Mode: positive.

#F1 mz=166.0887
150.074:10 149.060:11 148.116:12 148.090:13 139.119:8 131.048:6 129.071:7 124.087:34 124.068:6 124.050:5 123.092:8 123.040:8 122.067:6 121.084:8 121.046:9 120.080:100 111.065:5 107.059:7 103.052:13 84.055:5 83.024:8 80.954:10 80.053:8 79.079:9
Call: No annotation. Observed at 9.5 min.

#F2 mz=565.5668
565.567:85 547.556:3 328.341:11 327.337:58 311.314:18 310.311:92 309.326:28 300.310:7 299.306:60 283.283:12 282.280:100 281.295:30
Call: Likely N-[2-(hexadecanoylamino)ethyl]octadecanamide, CCCCCCCCCCCCCCCCCC(=O)NCCNC(=O)CCCCCCCCCCCCCCC or a close isomer (C36H72N2O2, [M+H]+). Class: Fatty Acyls. Confidence 0.73. Observed at 9.6 min.
Possible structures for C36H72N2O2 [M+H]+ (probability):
- N-[2-(hexadecanoylamino)ethyl]octadecanamide, CCCCCCCCCCCCCCCCCC(=O)NCCNC(=O)CCCCCCCCCCCCCCC 0.73
- none of these 0.27
Peaks:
- 281.295: C18H37N2+
- 282.280: C18H36NO+
- 299.306: C18H39N2O+
- 309.326: C20H41N2+
- 310.311: C20H40NO+
- 327.337: C20H43N2O+
- 565.567: precursor

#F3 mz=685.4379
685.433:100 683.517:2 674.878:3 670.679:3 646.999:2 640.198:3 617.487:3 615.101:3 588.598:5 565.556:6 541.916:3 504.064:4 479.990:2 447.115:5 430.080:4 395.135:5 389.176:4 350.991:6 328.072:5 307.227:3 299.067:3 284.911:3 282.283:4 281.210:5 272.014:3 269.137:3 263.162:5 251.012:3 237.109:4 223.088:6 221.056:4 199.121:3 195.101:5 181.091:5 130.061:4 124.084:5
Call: Best ion formula, uncertain: C42H63NaO4P+. A better scan would help confirm this. Observed at 9.6 min.

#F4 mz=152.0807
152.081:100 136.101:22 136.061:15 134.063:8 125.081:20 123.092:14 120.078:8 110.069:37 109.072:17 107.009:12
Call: Best ion formula, uncertain: C7H10N3O+. A better scan would help confirm this. Observed at 9.6 min.

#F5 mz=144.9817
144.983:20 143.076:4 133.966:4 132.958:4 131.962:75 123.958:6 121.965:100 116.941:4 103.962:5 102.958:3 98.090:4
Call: Likely inorganic or metal-containing ion. Confidence 0.80. Observed at 9.7 min.

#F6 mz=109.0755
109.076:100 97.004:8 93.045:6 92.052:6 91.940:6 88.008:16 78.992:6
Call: Composition C6H9N2+; not identified further. A better scan would help confirm this. Observed at 9.8 min.

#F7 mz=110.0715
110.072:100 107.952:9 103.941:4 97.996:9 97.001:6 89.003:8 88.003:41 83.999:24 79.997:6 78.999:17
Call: Composition C5H8N3+; not identified further. A better scan would help confirm this. Observed at 9.8 min.

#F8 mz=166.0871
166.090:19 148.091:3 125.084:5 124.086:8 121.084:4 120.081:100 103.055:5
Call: Likely formula C9H11NO2 ([M+H]+, ion C9H12NO2+). A better scan would help confirm this. Confidence 0.73. Observed at 9.8 min.
Possible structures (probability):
- Cinnamic acid, O=C(O)C=Cc1ccccc1 as [M+NH4]+ 0.18
- Phenylalanine, NC(Cc1ccccc1)C(=O)O as [M+H]+ 0.08
- none of these 0.74
Peaks:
- 103.055: C8H7+ (CH5NO2 lost)
- 120.081: C8H10N+ (CH2O2 lost)

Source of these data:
Organism listed for the study: Homo sapiens
Mass spectrometer: maXis
Preparation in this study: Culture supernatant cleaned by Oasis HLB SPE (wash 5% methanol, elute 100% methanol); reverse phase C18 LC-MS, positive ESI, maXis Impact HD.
Run details: strain: Acinetobacter radioresistens SK82; material: culture supernatant; medium: brain heart infusion broth; method: C18 reverse phase, positive ESI, maXis Impact HD; extract: SPE, 100% methanol elution; setting: aerobic
Dataset: HMP cultures full set
Keywords: bacteria, cultures, gut
